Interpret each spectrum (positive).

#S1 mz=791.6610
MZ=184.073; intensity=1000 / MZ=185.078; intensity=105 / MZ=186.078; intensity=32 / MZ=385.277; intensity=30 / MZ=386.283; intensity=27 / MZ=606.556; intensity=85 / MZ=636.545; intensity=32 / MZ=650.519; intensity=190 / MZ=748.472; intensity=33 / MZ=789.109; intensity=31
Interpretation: Tentative composition C44H92N2O7P+. Confidence 0.72. Elutes at 436 s.

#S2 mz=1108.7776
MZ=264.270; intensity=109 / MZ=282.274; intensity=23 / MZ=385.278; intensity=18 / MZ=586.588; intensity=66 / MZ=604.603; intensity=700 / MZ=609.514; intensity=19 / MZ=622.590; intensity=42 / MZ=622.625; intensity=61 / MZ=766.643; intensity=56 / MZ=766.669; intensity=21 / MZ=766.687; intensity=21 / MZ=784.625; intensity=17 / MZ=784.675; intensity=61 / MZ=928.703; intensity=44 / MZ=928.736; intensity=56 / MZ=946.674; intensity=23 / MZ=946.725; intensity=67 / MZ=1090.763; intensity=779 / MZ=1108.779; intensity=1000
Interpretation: C58H110NO18+; most likely C58H109NO18 as [M+H]+. No structure assigned. Class: Sphingolipids. Confidence 0.96. Elutes at 447 s.
Candidates for C58H109NO18 [M+H]+, with the chance of each: CCCCCCCCCCCCCC=CC(O)C(COC1OC(COC2OC(CO)C(OC3OC(CO)C(O)C(O)C3O)C(O)C2O)C(O)C(O)C1O)NC(=O)CCCCCCCCCCCCCCCCCCCCC, p=14%; CCCCCCCCCCCCCC=CC(O)C(COC1OC(CO)C(OC2OC(CO)C(OC3OC(CO)C(O)C(O)C3O)C(O)C2O)C(O)C1O)NC(=O)CCCCCCCCCCCCCCCCCCCCC, p=9%; CCCCCCCCCCCCCCCCCCCCCCCCCCCCCCCCCC=CC(O)C(COC1OC(CO)C(OC2OC(CO)C(OC3OC(CO)C(O)C(O)C3O)C(O)C2O)C(O)C1O)NC(C)=O, p=5%; iGb3Cer d18:1/22:0, CCCCCCCCCCCCCC=CC(O)C(COC1OC(CO)C(OC2OC(CO)C(O)C(OC3OC(CO)C(O)C(O)C3O)C2O)C(O)C1O)NC(=O)CCCCCCCCCCCCCCCCCCCCC, p=4%; something else, p=68%

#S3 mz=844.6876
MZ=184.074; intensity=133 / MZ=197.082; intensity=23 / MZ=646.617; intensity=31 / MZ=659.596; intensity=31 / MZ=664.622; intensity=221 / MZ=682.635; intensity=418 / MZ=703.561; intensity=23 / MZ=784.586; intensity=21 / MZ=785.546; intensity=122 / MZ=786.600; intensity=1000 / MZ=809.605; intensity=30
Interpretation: Composition C48H94NO10+; not identified further. Elutes at 453 s.

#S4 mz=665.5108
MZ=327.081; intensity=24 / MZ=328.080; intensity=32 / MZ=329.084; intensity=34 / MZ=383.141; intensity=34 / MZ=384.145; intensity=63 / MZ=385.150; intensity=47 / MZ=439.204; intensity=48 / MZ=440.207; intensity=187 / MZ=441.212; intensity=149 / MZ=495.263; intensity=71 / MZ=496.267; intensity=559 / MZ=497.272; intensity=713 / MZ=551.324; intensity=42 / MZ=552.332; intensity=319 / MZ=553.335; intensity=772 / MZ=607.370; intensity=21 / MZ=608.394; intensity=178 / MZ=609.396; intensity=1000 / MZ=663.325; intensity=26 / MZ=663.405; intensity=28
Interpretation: Composition C41H70NaO5+; not identified further. This ion alone may not settle the call. Elutes at 458 s.

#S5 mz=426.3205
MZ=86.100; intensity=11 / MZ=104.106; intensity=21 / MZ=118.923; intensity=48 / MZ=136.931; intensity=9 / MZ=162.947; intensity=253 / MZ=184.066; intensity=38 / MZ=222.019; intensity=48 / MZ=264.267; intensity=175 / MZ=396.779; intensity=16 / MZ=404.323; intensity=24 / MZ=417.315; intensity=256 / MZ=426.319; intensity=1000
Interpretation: Mass differences fit C6H10O5 to 264.267. Low-mass fragments fit 104.106 C5H14NO+. Elutes at 468 s.

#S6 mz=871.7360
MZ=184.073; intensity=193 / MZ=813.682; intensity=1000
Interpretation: Tentative composition C50H99N2O9+. This ion alone may not settle the call. Confidence 0.70. Elutes at 473 s.

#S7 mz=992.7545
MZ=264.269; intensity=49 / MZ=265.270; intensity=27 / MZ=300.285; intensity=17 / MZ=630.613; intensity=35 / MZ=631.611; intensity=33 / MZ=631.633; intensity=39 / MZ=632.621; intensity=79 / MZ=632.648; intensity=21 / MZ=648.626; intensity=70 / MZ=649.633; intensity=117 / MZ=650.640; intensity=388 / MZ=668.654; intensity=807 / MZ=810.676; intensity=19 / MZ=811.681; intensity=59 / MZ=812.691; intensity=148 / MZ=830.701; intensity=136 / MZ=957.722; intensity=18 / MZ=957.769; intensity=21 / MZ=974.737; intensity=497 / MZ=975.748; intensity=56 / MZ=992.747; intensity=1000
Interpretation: Mass differences fit C6H10O5 to 830.701, C6H12O6 to 812.691, C12H20O10 to 668.654. Elutes at 473 s.

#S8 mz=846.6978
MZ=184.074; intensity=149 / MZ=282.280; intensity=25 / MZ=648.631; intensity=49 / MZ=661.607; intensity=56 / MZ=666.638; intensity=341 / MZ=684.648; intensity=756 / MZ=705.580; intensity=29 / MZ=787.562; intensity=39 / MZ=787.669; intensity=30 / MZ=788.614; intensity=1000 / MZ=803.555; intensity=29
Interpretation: Composition C48H96NO10+; not identified further. Confidence 1.00. Elutes at 483 s.

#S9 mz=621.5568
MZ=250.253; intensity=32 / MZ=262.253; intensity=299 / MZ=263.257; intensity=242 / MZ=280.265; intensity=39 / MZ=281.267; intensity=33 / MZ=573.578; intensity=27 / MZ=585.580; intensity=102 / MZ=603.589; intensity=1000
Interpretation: Tentative composition C38H73N2O4+. Some main peaks are unassigned, so the spectrum may be mixed. Elutes at 484 s.

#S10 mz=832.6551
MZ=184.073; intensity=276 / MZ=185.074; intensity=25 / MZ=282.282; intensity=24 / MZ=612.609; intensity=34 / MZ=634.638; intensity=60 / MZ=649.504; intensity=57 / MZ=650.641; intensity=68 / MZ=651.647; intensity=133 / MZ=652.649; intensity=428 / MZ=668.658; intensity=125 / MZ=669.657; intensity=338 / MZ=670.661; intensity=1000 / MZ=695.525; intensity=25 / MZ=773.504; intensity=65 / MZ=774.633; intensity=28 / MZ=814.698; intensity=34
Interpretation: Tentative composition C50H91NO6P+. Confidence 0.63. Elutes at 485 s.

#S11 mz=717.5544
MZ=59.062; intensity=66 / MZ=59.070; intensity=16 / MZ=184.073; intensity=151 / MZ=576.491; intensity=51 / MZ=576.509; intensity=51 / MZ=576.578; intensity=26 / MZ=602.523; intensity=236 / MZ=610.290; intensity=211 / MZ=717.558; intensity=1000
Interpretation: Tentative composition C39H78N2O7P+. Elutes at 487 s.

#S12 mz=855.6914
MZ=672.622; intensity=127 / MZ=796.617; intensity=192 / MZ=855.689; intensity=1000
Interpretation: Likely the lipid SM 42:0;O3 (C47H97N2O7P, [M+Na]+). Confidence 0.87. Elutes at 491 s.

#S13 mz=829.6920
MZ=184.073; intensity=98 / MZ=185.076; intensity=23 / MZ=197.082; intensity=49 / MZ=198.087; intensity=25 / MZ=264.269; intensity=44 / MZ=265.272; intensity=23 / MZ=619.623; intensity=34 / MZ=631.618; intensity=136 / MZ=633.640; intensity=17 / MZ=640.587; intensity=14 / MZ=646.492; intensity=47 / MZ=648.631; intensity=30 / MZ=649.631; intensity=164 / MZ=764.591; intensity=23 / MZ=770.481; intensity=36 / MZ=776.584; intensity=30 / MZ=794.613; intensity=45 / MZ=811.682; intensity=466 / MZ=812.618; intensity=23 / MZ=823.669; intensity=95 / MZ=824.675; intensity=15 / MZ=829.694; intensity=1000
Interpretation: Tentatively the lipid HexCer 41:2;O3 (C47H89NO9, [M+NH4]+). Confidence 0.52. Elutes at 492 s.

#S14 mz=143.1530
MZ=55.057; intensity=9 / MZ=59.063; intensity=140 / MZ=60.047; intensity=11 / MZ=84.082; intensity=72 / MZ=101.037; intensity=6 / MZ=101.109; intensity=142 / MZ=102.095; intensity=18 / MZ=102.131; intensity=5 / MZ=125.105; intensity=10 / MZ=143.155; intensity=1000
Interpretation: Tentative composition C8H19N2+. The call may need more than this one scan. Elutes at 496 s.

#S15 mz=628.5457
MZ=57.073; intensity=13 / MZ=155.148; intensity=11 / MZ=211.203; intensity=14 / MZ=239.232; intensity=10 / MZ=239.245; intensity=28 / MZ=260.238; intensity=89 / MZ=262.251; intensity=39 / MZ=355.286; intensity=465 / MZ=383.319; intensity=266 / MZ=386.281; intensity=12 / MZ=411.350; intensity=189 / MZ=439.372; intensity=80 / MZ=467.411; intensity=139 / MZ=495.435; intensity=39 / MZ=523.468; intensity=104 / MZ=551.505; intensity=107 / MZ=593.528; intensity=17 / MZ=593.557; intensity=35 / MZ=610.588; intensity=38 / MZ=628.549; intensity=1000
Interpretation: C37H74NO6+; most likely C37H70O6 as [M+NH4]+. No structure assigned. Class: Glycerolipids. This scan alone may not settle the call. Confidence 0.89. Elutes at 498 s.

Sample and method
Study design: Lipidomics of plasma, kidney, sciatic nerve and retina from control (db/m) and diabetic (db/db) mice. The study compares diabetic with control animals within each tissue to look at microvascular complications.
Run type: pooled QC
Project: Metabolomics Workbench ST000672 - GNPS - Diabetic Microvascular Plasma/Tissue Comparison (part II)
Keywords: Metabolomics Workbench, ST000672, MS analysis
